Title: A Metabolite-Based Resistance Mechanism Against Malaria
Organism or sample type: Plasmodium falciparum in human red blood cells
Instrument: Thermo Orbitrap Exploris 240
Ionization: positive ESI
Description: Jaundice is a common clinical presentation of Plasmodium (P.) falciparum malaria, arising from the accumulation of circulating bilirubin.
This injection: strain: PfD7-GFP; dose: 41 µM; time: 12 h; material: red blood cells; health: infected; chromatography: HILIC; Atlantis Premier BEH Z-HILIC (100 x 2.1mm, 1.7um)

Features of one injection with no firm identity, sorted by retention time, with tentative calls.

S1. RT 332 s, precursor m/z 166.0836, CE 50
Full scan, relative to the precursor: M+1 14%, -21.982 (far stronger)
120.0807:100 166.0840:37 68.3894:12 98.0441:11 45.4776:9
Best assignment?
Composition C7H13NNaO2+; not identified further. This ion alone may not settle the call.

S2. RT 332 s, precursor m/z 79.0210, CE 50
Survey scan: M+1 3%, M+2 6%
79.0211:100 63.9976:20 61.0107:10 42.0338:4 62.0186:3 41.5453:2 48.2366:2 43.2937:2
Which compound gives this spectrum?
Losses from the precursor: H2O to 61.0107. Likely Dimethyl sulfoxide, C[S+](C)[O-] (C2H6OS, [M+H]+). Confidence 0.90.
Ranked candidates for C2H6OS [M+H]+: Dimethyl sulfoxide, C[S+](C)[O-] (90%) | not listed (10%)

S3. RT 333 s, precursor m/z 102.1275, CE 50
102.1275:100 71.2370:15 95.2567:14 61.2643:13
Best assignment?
Composition C6H16N+; not identified further. A better scan would help confirm this.

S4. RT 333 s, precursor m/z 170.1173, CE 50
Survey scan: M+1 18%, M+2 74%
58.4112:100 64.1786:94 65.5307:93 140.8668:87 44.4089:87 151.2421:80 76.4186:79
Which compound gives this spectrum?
Best ion formula, uncertain: C9H16NO2+. A better scan would help confirm this. Some main peaks are unassigned, so the spectrum may be mixed.

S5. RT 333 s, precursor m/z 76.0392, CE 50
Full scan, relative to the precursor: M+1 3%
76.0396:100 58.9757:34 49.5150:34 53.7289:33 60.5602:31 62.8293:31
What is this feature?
Composition C2H6NO2+; not identified further. A better scan would help confirm this. Some main peaks are unassigned, so the spectrum may be mixed.

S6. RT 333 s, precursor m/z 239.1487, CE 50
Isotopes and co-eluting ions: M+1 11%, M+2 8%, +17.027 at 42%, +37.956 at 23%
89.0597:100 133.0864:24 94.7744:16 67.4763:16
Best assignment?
Likely formula C10H22O6 ([M+H]+, ion C10H23O6+). A better scan would help confirm this. Confidence 0.74.
Ranked candidates for C10H22O6 [M+H]+: pentaethylene glycol, OCCOCCOCCOCCOCCO (41%) | COCC(O)COCCOCCOCCO (3%) | not listed (56%)

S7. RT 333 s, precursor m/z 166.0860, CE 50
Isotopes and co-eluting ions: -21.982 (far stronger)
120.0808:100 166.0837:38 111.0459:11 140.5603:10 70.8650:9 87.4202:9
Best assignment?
Losses from the precursor: CH2O2 to 120.0808. Likely formula C9H11NO2 ([M+H]+, ion C9H12NO2+). A better scan would help confirm this. Confidence 0.78.
Ranked candidates for C9H11NO2 [M+H]+: Phenylalanine, NC(Cc1ccccc1)C(=O)O (13%) | not listed (87%)

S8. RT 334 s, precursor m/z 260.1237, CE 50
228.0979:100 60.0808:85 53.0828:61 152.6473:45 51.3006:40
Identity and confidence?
Losses from the precursor: CH4O to 228.0979. Peaks explained: 228.0979 C9H14N3O4+, 60.0808 C3H10N+. Best ion formula, uncertain: C10H18N3O5+. Confidence 0.51.

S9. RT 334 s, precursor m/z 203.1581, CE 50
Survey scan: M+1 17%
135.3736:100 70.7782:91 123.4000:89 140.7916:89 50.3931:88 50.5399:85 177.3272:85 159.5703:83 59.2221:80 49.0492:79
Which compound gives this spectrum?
Best ion formula, uncertain: C9H20N3O2+. The selected precursor is its M+1 isotope peak.

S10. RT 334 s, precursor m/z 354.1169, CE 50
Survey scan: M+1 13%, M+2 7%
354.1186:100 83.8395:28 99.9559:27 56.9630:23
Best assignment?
Composition C12H21KN5O5+; not identified further. This ion alone may not settle the call.

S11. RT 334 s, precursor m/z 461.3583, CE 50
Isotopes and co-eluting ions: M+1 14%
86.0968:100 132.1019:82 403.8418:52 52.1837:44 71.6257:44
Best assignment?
Composition C24H49N2O6+; not identified further. A better scan would help confirm this. Confidence 0.93.

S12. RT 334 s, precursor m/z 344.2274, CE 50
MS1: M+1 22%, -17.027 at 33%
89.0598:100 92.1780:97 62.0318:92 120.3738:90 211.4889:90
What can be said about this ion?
Best ion formula, uncertain: C14H34NO8+. A better scan would help confirm this. Some main peaks are unassigned, so the spectrum may be mixed.

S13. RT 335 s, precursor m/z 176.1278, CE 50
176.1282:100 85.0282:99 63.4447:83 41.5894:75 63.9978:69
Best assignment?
Composition C8H18NO3+; not identified further. A better scan would help confirm this. Some main peaks are unassigned, so the spectrum may be mixed. The spectrum may be mixed.

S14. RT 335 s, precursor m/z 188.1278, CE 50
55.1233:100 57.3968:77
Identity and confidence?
Best ion formula, uncertain: C9H18NO3+. A better scan would help confirm this. Some main peaks are unassigned, so the spectrum may be mixed. The spectrum may be mixed.

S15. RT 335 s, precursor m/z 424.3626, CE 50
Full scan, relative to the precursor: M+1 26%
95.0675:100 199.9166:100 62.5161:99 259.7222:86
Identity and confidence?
Best ion formula, uncertain: C22H50NO6+. A better scan would help confirm this. Some main peaks are unassigned, so the spectrum may be mixed.

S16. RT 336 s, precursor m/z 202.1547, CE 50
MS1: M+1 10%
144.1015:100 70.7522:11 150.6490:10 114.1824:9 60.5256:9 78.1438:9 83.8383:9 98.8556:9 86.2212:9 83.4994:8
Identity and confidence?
Composition C9H20N3O2+; not identified further. A better scan would help confirm this. Confidence 0.95.

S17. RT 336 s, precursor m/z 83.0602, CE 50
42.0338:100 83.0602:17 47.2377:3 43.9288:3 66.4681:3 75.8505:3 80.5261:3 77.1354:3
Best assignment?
Composition C4H7N2+; not identified further. A better scan would help confirm this. Confidence 0.98.

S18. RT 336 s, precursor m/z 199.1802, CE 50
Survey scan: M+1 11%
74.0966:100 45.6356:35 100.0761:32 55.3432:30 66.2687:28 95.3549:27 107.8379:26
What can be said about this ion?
Likely formula C11H22N2O ([M+H]+, ion C11H23N2O+). Some main peaks are unassigned, so the spectrum may be mixed.

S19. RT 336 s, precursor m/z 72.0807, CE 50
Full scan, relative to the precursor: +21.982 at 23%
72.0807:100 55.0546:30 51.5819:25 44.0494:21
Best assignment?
Losses from the precursor: NH3 to 55.0546, C2H4 to 44.0494. Fragment formulas: 55.0546 C4H7+, 44.0494 C2H6N+. Likely formula C4H9N ([M+H]+, ion C4H10N+). Confidence 0.88.
Ranked candidates for C4H9N [M+H]+: Pyrrolidine, C1CCNC1 (34%) | butan-1-imine, CCCC=N (3%) | not listed (63%)

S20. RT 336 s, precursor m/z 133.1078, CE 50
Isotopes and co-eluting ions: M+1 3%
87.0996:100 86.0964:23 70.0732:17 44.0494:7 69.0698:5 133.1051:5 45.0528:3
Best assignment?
Not annotated.

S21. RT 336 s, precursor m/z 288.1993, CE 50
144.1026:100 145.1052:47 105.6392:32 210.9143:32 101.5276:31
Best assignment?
Best ion formula, uncertain: C14H27N2O4+. The selected precursor is its M+1 isotope peak.

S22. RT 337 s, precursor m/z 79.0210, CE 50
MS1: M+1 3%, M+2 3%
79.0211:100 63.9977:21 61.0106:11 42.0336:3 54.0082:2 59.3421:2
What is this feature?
Losses from the precursor: H2O to 61.0106. Likely Dimethyl sulfoxide, C[S+](C)[O-] (C2H6OS, [M+H]+). Confidence 0.89.
Ranked candidates for C2H6OS [M+H]+: Dimethyl sulfoxide, C[S+](C)[O-] (89%) | not listed (11%)

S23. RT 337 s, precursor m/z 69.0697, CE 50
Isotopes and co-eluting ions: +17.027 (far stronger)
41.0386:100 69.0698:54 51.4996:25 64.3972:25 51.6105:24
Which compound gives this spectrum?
Losses from the precursor: C2H4 to 41.0386. Composition C5H9+; not identified further. A better scan would help confirm this. Confidence 0.93.

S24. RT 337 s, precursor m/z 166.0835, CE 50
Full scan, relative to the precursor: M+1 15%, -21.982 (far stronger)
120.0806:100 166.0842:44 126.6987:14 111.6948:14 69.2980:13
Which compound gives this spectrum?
Composition C7H13NNaO2+; not identified further. This ion alone may not settle the call.

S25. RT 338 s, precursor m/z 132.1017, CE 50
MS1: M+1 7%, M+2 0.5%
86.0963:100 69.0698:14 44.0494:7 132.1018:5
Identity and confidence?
Losses from the precursor: CH2O2 to 86.0963. Fragments: 86.0963 C5H12N+, 69.0698 C5H9+, 44.0494 C2H6N+. Likely Leucine, CC(C)CC(N)C(=O)O or a close isomer (C6H13NO2, [M+H]+). Likely class: Carboxylic acids and derivatives. Confidence 0.82.
Ranked candidates for C6H13NO2 [M+H]+: Leucine, CC(C)CC(N)C(=O)O (82%) | not listed (18%)

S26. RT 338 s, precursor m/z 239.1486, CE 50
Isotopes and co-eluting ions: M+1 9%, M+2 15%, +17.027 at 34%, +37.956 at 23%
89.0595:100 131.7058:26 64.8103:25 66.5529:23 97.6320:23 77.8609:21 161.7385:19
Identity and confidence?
Composition C10H23O6+; not identified further. A better scan would help confirm this. Some main peaks are unassigned, so the spectrum may be mixed.

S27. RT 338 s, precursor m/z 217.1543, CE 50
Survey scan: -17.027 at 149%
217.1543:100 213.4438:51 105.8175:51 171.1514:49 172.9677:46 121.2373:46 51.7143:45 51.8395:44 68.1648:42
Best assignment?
Best ion formula, uncertain: C10H21N2O3+. A better scan would help confirm this. Some main peaks are unassigned, so the spectrum may be mixed.

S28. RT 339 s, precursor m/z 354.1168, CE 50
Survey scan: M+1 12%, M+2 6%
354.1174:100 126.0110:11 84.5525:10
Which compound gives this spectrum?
Composition C12H21KN5O5+; not identified further. This ion alone may not settle the call.

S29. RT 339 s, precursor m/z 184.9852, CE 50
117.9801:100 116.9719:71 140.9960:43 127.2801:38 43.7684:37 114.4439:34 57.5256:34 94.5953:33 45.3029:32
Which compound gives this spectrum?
Likely inorganic or metal-containing ion. A better scan would help confirm this. Confidence 0.78.

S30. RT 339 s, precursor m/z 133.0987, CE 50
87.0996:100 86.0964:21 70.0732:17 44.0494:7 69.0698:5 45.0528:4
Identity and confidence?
Unknown. The spectrum may be mixed.
